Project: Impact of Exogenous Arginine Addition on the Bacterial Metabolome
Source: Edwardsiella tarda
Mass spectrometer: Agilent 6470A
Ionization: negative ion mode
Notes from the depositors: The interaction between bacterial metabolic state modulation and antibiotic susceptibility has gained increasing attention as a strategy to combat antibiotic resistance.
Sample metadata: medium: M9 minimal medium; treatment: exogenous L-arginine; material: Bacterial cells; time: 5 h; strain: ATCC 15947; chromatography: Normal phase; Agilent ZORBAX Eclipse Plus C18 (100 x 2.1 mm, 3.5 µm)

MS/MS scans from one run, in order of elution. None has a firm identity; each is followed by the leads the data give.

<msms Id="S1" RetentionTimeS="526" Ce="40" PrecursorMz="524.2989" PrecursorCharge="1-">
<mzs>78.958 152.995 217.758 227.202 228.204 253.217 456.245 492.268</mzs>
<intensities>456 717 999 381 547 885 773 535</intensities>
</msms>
Ion formula probably C24H47NO9P-. Likely class: Glycerophospholipids. This ion alone may not settle the call. Estimated probability 0.87.
Fragment ions: 78.958: O3P-; 152.995: C3H6O5P-; 253.217: C16H29O2-; 492.268: C23H43NO8P- loss of CH4O

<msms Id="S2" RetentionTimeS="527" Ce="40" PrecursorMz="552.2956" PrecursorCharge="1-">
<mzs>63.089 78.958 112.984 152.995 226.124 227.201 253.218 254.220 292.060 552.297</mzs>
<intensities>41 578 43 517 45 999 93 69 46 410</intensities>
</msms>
Ion formula probably C25H47NO10P-. Estimated probability 0.73.
Fragment ions: 78.958: O3P-; 152.995: C3H6O5P-; 226.124: C15H16NO-; 227.201: C14H27O2-; 552.297: C25H47NO10P- (precursor)

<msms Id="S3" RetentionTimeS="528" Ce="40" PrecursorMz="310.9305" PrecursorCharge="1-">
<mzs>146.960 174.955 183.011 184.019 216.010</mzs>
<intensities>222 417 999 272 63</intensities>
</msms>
Reads as inorganic or metal-containing ion. A better scan would help confirm this. Estimated probability 0.78. The spectrum may be mixed.

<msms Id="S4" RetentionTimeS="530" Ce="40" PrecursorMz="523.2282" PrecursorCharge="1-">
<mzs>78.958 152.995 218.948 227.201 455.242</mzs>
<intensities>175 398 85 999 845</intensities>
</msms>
A weak lead: LPG 14:0, C20H41O9P, [M-H+HCOONa]-. This ion alone may not settle the call. Estimated probability 0.84.
Fragment ions: 78.958: O3P-; 227.201: C14H27O2-

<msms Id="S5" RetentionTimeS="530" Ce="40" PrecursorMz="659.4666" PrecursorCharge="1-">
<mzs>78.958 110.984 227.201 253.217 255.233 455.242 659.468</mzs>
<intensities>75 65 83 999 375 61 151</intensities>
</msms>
Ion formula C36H68O8P-; adduct and structure open.

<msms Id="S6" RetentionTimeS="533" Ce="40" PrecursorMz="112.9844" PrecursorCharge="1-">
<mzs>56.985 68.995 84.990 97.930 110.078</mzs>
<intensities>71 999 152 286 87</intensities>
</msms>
Losses from the precursor: CO to 84.990, CO2 to 68.995.

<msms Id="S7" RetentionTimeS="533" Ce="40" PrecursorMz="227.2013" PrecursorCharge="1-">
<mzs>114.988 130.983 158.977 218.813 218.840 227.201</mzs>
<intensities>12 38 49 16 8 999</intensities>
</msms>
Ion formula probably C14H27O2-. A better scan would help confirm this.

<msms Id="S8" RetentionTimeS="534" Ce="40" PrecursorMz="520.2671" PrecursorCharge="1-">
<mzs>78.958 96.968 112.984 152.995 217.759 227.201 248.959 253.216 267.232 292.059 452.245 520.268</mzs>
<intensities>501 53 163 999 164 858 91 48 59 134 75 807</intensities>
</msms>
Ion formula probably C24H43NO9P-. This ion alone may not settle the call. Estimated probability 0.85.
Fragment ions: 78.958: O3P-; 96.968: H2O4P-; 152.995: C3H6O5P-; 227.201: C14H27O2-; 253.216: C16H29O2-; 267.232: C17H31O2-; 520.268: C24H43NO9P- (precursor)

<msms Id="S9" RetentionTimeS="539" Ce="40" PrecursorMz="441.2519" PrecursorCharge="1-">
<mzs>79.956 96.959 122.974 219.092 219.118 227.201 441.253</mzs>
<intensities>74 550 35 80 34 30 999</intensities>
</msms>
Tentatively CCCCCCCCCCCCOCCOCCOCCOCCOS(=O)(=O)O or a related isomer (C20H42O8S, [M-H]-). Likely class: Organic sulfuric acids and derivatives. Estimated probability 0.57.
Fragment ions: 96.959: HO4S-; 122.974: C2H3O4S-; 227.201: C14H27O2-; 441.253: C20H41O8S- (precursor)
Possible structures for C20H42O8S [M-H]- (probability): 57% CCCCCCCCCCCCOCCOCCOCCOCCOS(=O)(=O)O; 43% something else

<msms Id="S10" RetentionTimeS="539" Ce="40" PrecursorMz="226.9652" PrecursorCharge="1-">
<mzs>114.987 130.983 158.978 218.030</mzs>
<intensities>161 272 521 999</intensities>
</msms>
Reads as inorganic or metal-containing ion. Estimated probability 0.65. The spectrum may be mixed.

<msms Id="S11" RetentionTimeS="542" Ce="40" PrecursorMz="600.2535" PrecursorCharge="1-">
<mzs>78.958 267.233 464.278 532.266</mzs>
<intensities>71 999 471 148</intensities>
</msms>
Ion formula probably C26H44NNaO11P-. This ion alone may not settle the call.

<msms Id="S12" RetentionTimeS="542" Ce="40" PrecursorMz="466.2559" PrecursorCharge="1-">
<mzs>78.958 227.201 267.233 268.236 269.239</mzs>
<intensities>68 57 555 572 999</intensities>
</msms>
A weak lead: PE 16:0, C21H42NO8P, [M-H]-. The spectrum may be mixed.

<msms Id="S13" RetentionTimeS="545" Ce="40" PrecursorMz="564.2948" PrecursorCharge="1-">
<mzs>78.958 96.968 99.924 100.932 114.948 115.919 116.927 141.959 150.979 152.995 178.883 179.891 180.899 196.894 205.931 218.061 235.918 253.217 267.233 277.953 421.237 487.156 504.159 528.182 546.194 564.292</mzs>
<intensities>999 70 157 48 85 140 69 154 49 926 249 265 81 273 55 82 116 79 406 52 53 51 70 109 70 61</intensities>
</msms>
Ion formula probably C26H47NO10P-. This ion alone may not settle the call. Estimated probability 0.59. The spectrum may be mixed.
Fragment ions: 78.958: O3P-; 96.968: H2O4P-; 150.979: C3H4O5P-; 152.995: C3H6O5P-; 564.292: C26H47NO10P- (precursor)

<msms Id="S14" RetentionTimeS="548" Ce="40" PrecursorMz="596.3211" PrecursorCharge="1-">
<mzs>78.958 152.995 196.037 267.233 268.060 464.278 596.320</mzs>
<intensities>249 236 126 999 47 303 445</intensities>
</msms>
Likely formula C27H52NO11P ([M-H]-, ion C27H51NO11P-).

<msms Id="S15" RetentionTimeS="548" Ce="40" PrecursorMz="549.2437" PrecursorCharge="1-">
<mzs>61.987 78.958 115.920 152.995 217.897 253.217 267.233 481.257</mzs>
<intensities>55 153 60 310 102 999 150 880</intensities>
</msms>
Probably LPG 16:1, C22H43O9P, as [M-H+HCOONa]-. This ion alone may not settle the call. Estimated probability 0.81.
Fragment ions: 78.958: O3P-; 253.217: C16H29O2-; 267.233: C17H31O2-; 481.257: C22H42O9P- loss of CHNaO2

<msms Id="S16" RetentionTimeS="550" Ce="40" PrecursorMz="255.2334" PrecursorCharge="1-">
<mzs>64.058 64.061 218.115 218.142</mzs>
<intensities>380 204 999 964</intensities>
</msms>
Ion formula C16H31O2-; adduct and structure open. May be an in-source fragment. Some main peaks are unassigned, so the spectrum may be mixed.

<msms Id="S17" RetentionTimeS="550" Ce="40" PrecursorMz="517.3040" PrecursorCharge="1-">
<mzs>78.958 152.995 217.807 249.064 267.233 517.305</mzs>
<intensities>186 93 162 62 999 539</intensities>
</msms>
Ion formula probably C25H46N2O7P-. This ion alone may not settle the call.

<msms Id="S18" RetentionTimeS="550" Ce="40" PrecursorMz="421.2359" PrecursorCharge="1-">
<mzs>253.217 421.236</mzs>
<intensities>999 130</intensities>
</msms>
Ion formula probably C20H38O7P-. This ion alone may not settle the call.

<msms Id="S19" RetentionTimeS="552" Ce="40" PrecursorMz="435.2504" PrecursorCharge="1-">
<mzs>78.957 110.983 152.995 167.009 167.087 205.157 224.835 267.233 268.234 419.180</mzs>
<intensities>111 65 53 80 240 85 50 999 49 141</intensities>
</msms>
Ion formula C21H40O7P-; adduct and structure open. A better scan would help confirm this.
